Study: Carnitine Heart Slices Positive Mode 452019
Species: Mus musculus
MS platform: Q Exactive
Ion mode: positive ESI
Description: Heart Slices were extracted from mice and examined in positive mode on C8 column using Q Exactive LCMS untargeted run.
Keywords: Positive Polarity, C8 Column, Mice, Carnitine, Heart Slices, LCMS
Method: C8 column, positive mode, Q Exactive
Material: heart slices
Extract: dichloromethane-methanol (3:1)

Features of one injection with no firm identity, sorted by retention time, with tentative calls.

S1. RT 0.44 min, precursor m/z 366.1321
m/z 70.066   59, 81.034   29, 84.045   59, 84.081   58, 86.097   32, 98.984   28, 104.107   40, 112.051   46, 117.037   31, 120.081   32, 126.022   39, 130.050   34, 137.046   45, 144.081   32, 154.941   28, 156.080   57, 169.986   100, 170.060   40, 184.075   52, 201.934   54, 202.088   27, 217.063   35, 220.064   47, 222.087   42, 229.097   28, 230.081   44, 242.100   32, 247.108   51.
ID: Small ions: 144.081 C10H10N+, 130.050 C5H8NO3+, 120.081 C8H10N+, 112.051 C4H6N3O+, 104.107 C5H14NO+, 86.097 C5H12N+, 84.081 C5H10N+, 84.045 C4H6NO+, 81.034 C5H5O+, 70.066 C4H8N+. Commonly read as 120.081 (phenylalanine immonium), 104.107 (choline), 84.081 (lysine or pipecolate immonium), though other structures fit.

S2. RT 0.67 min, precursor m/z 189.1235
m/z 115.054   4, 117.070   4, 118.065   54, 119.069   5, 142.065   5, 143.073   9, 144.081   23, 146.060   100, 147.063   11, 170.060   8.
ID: Ion C8H17N2O3+, likely [M+H]+ of C8H16N2O3; structure open. Much of the strong signal is not assigned to this ion.

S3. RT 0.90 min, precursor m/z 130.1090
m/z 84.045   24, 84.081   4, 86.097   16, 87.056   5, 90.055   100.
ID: Small ions: 87.056 C3H7N2O+, 86.097 C5H12N+. Commonly read as 86.097 (leucine or isoleucine immonium), though other structures fit.

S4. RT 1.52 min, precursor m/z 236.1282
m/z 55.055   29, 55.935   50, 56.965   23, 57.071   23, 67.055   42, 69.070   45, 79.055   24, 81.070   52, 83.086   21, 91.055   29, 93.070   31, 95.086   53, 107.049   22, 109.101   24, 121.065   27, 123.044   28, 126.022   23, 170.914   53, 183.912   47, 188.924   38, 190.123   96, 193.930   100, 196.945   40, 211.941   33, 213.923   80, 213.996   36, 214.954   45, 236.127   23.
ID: Ion C13H18NO3+, likely [M+H]+ of C13H17NO3; structure open.

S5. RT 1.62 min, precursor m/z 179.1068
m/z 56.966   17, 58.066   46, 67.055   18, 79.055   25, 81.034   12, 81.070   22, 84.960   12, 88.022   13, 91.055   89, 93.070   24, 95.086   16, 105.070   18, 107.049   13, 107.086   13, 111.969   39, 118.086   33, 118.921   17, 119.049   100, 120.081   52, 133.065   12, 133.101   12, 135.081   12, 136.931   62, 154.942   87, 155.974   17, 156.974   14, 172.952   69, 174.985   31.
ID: Neutral losses: CH2O2 to 133.101, C2H6O to 133.065. Small ions: 133.101 C10H13+, 120.081 C8H10N+, 107.086 C8H11+, 107.049 C7H7O+, 105.070 C8H9+, 95.086 C7H11+, 93.070 C7H9+, 91.055 C7H7+, 81.070 C6H9+, 81.034 C5H5O+, 79.055 C6H7+, 67.055 C5H7+, 58.066 C3H8N+. Commonly read as 120.081 (phenylalanine immonium), 91.055 (benzyl or tropylium), though other structures fit.

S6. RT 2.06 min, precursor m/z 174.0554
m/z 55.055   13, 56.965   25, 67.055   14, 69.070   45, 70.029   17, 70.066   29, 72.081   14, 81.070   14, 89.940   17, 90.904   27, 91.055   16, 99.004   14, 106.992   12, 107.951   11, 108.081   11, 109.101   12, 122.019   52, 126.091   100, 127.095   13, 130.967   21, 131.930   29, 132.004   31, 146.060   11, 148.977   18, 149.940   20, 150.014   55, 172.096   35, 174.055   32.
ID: Small ions: 108.081 C7H10N+, 91.055 C7H7+. Commonly read as 91.055 (benzyl or tropylium), though other structures fit.

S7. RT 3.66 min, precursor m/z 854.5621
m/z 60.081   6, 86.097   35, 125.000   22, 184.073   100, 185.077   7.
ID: Ion formula probably C48H82NNaO8P+. This ion alone may not settle the call.
Peak formulas, by exact mass: 86.097: C5H12N+; 60.081: C3H10N+

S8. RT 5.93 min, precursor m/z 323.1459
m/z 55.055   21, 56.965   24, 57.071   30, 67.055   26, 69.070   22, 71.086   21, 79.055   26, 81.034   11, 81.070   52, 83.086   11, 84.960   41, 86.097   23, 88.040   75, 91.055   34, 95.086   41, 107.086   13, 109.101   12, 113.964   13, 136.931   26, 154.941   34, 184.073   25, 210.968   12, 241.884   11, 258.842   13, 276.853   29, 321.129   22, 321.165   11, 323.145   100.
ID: Small ions: 109.101 C8H13+, 107.086 C8H11+, 95.086 C7H11+, 91.055 C7H7+, 88.040 C3H6NO2+, 86.097 C5H12N+, 83.086 C6H11+, 81.070 C6H9+, 81.034 C5H5O+, 79.055 C6H7+, 71.086 C5H11+, 69.070 C5H9+, 67.055 C5H7+, 57.071 C4H9+, 55.055 C4H7+. Commonly read as 91.055 (benzyl or tropylium), though other structures fit.

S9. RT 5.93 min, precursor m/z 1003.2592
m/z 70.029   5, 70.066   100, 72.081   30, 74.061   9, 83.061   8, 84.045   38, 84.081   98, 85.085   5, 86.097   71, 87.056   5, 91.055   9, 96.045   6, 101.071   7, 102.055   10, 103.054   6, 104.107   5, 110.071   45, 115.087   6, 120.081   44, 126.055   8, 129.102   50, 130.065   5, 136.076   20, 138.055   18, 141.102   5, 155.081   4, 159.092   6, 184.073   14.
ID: Small ions: 159.092 C10H11N2+, 126.055 C6H8NO2+, 120.081 C8H10N+, 115.087 C5H11N2O+, 110.071 C5H8N3+, 103.054 C8H7+, 102.055 C4H8NO2+, 101.071 C4H9N2O+, 96.045 C5H6NO+, 91.055 C7H7+, 86.097 C5H12N+, 84.081 C5H10N+, 84.045 C4H6NO+, 83.061 C4H7N2+, 74.061 C3H8NO+, 72.081 C4H10N+, 70.066 C4H8N+. Commonly read as 120.081 (phenylalanine immonium), 110.071 (histidine immonium), 84.081 (lysine or pipecolate immonium), though other structures fit.

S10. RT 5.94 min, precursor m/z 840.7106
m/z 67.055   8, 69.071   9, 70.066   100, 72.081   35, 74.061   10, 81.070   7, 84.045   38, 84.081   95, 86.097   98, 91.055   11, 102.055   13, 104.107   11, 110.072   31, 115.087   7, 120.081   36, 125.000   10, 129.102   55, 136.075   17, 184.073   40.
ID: Small ions: 120.081 C8H10N+, 115.087 C5H11N2O+, 110.072 C5H8N3+, 104.107 C5H14NO+, 102.055 C4H8NO2+, 91.055 C7H7+, 86.097 C5H12N+, 84.081 C5H10N+, 84.045 C4H6NO+, 81.070 C6H9+, 74.061 C3H8NO+, 72.081 C4H10N+, 70.066 C4H8N+, 69.071 C5H9+, 67.055 C5H7+. Commonly read as 120.081 (phenylalanine immonium), 110.072 (histidine immonium), 84.081 (lysine or pipecolate immonium), though other structures fit.

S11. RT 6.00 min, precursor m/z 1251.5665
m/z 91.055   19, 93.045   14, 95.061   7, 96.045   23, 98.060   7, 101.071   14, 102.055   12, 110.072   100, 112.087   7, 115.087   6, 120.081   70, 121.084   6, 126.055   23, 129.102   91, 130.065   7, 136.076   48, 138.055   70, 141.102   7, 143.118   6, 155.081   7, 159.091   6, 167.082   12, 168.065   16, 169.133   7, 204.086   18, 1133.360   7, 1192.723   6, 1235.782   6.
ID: Small ions: 130.065 C9H8N+, 126.055 C6H8NO2+, 120.081 C8H10N+, 115.087 C5H11N2O+, 112.087 C5H10N3+, 110.072 C5H8N3+, 102.055 C4H8NO2+, 101.071 C4H9N2O+, 98.060 C5H8NO+, 96.045 C5H6NO+, 95.061 C5H7N2+, 93.045 C5H5N2+, 91.055 C7H7+. Commonly read as 120.081 (phenylalanine immonium), 110.072 (histidine immonium), 91.055 (benzyl or tropylium), though other structures fit.

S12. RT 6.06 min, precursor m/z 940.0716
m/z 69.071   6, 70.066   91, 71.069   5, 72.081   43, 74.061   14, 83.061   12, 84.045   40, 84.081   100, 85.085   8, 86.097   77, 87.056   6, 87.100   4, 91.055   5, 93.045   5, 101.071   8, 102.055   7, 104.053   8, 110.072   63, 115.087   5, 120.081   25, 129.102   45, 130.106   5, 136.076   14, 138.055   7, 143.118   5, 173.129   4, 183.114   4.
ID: Small ions: 138.055 C7H8NO2+, 136.076 C8H10NO+, 120.081 C8H10N+, 115.087 C5H11N2O+, 110.072 C5H8N3+, 102.055 C4H8NO2+, 101.071 C4H9N2O+, 93.045 C5H5N2+, 91.055 C7H7+, 87.056 C3H7N2O+, 86.097 C5H12N+, 84.081 C5H10N+, 84.045 C4H6NO+, 83.061 C4H7N2+, 74.061 C3H8NO+, 72.081 C4H10N+, 70.066 C4H8N+, 69.071 C5H9+. Commonly read as 120.081 (phenylalanine immonium), 110.072 (histidine immonium), 84.081 (lysine or pipecolate immonium), though other structures fit.

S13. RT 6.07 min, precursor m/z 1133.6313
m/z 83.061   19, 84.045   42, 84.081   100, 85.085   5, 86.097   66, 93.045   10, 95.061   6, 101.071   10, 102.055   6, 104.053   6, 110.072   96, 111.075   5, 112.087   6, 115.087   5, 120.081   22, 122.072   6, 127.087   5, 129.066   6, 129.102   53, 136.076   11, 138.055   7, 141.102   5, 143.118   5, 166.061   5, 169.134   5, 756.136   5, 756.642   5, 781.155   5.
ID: Small ions: 169.134 C9H17N2O+, 138.055 C7H8NO2+, 129.066 C5H9N2O2+, 122.072 C6H8N3+, 120.081 C8H10N+, 115.087 C5H11N2O+, 112.087 C5H10N3+, 110.072 C5H8N3+, 102.055 C4H8NO2+, 101.071 C4H9N2O+, 95.061 C5H7N2+, 93.045 C5H5N2+, 86.097 C5H12N+, 84.081 C5H10N+, 84.045 C4H6NO+, 83.061 C4H7N2+. Commonly read as 120.081 (phenylalanine immonium), 110.072 (histidine immonium), 86.097 (leucine or isoleucine immonium), though other structures fit.

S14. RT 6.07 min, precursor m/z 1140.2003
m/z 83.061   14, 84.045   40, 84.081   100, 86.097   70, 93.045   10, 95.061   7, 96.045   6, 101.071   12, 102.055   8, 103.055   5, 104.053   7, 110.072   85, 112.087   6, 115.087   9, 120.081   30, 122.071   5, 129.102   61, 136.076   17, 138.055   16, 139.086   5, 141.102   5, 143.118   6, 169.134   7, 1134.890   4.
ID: Small ions: 138.055 C7H8NO2+, 122.071 C6H8N3+, 120.081 C8H10N+, 115.087 C5H11N2O+, 112.087 C5H10N3+, 110.072 C5H8N3+, 103.055 C8H7+, 102.055 C4H8NO2+, 101.071 C4H9N2O+, 96.045 C5H6NO+, 95.061 C5H7N2+, 93.045 C5H5N2+, 86.097 C5H12N+, 84.081 C5H10N+, 84.045 C4H6NO+, 83.061 C4H7N2+. Commonly read as 120.081 (phenylalanine immonium), 110.072 (histidine immonium), 86.097 (leucine or isoleucine immonium), though other structures fit.

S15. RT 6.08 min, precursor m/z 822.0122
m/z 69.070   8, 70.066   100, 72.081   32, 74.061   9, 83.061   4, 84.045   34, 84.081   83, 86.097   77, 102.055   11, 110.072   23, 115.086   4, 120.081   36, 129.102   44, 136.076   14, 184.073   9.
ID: Small ions: 136.076 C8H10NO+, 120.081 C8H10N+, 110.072 C5H8N3+, 102.055 C4H8NO2+, 86.097 C5H12N+, 84.081 C5H10N+, 84.045 C4H6NO+, 74.061 C3H8NO+, 72.081 C4H10N+, 70.066 C4H8N+, 69.070 C5H9+. Commonly read as 120.081 (phenylalanine immonium), 110.072 (histidine immonium), 84.081 (lysine or pipecolate immonium), though other structures fit.
